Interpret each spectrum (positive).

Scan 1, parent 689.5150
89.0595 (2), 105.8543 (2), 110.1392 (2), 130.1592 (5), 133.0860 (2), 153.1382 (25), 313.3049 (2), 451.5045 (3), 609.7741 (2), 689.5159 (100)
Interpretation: Composition C36H74NaO10+; not identified further. Another ion of the same compound would help confirm this. RT 11.6 min.

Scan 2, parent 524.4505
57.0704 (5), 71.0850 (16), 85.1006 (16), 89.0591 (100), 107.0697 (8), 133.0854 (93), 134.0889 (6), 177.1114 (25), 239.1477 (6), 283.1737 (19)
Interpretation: [M+NH4]+ of C28H58O7; a weak lead is CCCCCCCCCCCCCCCCOCCOCCOCCOCCOCCOCCO or something close to it. Class: Organooxygen compounds. (p = 0.55). RT 11.7 min.
Structure candidates for C28H58O7 [M+NH4]+, most likely first: CCCCCCCCCCCCCCCCOCCOCCOCCOCCOCCOCCO 55% | not listed 45%

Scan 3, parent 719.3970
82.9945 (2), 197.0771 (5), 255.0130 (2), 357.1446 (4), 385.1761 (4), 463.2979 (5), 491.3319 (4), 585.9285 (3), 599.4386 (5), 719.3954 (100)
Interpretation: Ion formula probably C37H60NaO12+. This scan alone may not settle the call. RT 12.3 min.

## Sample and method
Source given for the study: environmental samples
Acquired on: LTQ Orbitrap Elite
Material: sea spray aerosol on filter
Project: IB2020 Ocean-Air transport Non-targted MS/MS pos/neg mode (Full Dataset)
